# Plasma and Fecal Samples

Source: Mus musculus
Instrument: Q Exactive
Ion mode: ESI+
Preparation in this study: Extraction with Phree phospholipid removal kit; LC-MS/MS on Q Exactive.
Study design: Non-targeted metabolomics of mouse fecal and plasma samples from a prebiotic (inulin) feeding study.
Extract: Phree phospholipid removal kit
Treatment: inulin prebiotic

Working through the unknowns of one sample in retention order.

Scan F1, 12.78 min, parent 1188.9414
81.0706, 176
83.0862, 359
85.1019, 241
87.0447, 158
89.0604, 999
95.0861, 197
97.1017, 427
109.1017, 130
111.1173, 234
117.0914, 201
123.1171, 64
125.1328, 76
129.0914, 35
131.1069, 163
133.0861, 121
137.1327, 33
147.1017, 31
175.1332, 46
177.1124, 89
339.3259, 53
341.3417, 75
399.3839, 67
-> Small ions: 131.1069 C7H15O2+, 125.1328 C9H17+, 123.1171 C9H15+, 117.0914 C6H13O2+, 111.1173 C8H15+, 109.1017 C8H13+, 97.1017 C7H13+, 95.0861 C7H11+, 89.0604 C4H9O2+, 87.0447 C4H7O2+, 85.1019 C6H13+, 83.0862 C6H11+, 81.0706 C6H9+. Commonly read as 89.0604 (polyethylene glycol unit), though other structures fit.

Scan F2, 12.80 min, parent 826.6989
81.0705, 43 C6H9+
83.0862, 433 C6H11+
85.1018, 999 C6H13+
87.0811, 498 C5H11O+
89.0603, 105
97.1017, 625 C7H13+
99.1174, 137 C7H15+
101.0602, 37
101.0966, 38
103.0759, 694 C5H11O2+
105.0915, 35
111.1172, 372 C8H15+
113.1329, 74 C8H17+
115.0759, 32
117.0914, 240 C6H13O2+
125.1328, 155 C9H17+
127.1484, 44 C9H19+
139.1484, 45 C10H19+
141.1640, 49 C10H21+
145.1224, 49 C8H17O2+
155.1797, 43 C11H23+
175.1330, 109 C9H19O3+
225.2577, 54 C16H33+
269.2840, 122 C18H37O+
327.3259, 733 C21H43O2+
385.3677, 314 C24H49O3+
-> Ion formula probably C45H96NO11+.

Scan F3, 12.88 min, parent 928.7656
83.0862, 69 C6H11+
85.1018, 299 C6H13+
87.0447, 96 C4H7O2+
89.0603, 999
97.1017, 92 C7H13+
99.1173, 42 C7H15+
111.1172, 48 C8H15+
117.0913, 82 C6H13O2+
131.1069, 205 C7H15O2+
147.1017, 40 C7H15O3+
175.1330, 32
313.3101, 136 C20H41O2+
341.3418, 36
371.3521, 106 C23H47O3+
-> Ion C50H106NO13+, likely [M+NH4]+ of C50H102O13; structure open.

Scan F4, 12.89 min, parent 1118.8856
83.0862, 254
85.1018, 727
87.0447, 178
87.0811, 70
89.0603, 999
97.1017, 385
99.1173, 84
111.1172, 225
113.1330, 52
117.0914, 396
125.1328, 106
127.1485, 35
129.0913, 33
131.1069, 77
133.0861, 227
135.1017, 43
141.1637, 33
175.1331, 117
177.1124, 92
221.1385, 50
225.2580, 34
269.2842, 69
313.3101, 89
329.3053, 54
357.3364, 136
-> Small ions: 133.0861 C6H13O3+, 131.1069 C7H15O2+, 125.1328 C9H17+, 117.0914 C6H13O2+, 113.1330 C8H17+, 111.1172 C8H15+, 99.1173 C7H15+, 97.1017 C7H13+, 89.0603 C4H9O2+, 87.0811 C5H11O+, 87.0447 C4H7O2+, 85.1018 C6H13+, 83.0862 C6H11+. Commonly read as 133.0861 (polyethylene glycol unit), 89.0603 (polyethylene glycol unit), though other structures fit.

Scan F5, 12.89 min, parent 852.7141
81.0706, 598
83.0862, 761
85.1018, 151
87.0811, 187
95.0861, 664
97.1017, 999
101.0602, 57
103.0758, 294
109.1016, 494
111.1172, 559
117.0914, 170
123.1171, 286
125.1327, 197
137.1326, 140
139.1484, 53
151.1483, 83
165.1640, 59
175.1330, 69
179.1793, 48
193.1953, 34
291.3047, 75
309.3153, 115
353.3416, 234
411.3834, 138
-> Small ions: 165.1640 C12H21+, 151.1483 C11H19+, 139.1484 C10H19+, 137.1326 C10H17+, 125.1327 C9H17+, 123.1171 C9H15+, 117.0914 C6H13O2+, 111.1172 C8H15+, 109.1016 C8H13+, 103.0758 C5H11O2+, 101.0602 C5H9O2+, 97.1017 C7H13+, 95.0861 C7H11+, 87.0811 C5H11O+, 85.1018 C6H13+, 83.0862 C6H11+, 81.0706 C6H9+.

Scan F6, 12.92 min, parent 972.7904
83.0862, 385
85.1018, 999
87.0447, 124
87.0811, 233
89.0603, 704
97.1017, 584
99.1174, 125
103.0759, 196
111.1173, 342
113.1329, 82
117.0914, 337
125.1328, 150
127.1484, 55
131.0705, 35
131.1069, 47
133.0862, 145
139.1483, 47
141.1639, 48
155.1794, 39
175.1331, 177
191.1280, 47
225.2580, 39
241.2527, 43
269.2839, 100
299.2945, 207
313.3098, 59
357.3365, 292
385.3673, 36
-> Small ions: 133.0862 C6H13O3+, 127.1484 C9H19+, 125.1328 C9H17+, 117.0914 C6H13O2+, 113.1329 C8H17+, 111.1173 C8H15+, 103.0759 C5H11O2+, 99.1174 C7H15+, 97.1017 C7H13+, 89.0603 C4H9O2+, 87.0811 C5H11O+, 87.0447 C4H7O2+, 85.1018 C6H13+, 83.0862 C6H11+. Commonly read as 89.0603 (polyethylene glycol unit), though other structures fit.

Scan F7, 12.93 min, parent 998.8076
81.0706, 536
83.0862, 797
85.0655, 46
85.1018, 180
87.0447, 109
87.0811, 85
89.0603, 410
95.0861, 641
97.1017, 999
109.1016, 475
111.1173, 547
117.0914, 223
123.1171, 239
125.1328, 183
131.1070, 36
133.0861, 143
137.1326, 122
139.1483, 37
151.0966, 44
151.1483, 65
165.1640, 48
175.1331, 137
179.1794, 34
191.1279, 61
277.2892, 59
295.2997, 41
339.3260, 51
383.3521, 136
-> Small ions: 151.1483 C11H19+, 137.1326 C10H17+, 133.0861 C6H13O3+, 125.1328 C9H17+, 123.1171 C9H15+, 117.0914 C6H13O2+, 111.1173 C8H15+, 109.1016 C8H13+, 97.1017 C7H13+, 95.0861 C7H11+, 89.0603 C4H9O2+, 87.0811 C5H11O+, 87.0447 C4H7O2+, 85.1018 C6H13+, 83.0862 C6H11+, 81.0706 C6H9+. Commonly read as 89.0603 (polyethylene glycol unit), though other structures fit.

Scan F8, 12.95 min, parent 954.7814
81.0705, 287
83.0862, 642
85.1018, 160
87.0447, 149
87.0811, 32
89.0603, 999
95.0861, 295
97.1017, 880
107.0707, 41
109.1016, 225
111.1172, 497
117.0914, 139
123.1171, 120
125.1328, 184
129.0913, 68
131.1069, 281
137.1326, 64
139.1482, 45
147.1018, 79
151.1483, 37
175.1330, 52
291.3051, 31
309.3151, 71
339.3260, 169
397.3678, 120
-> Small ions: 137.1326 C10H17+, 131.1069 C7H15O2+, 129.0913 C7H13O2+, 125.1328 C9H17+, 123.1171 C9H15+, 117.0914 C6H13O2+, 111.1172 C8H15+, 109.1016 C8H13+, 97.1017 C7H13+, 95.0861 C7H11+, 89.0603 C4H9O2+, 87.0447 C4H7O2+, 85.1018 C6H13+, 83.0862 C6H11+, 81.0705 C6H9+. Commonly read as 89.0603 (polyethylene glycol unit), though other structures fit.
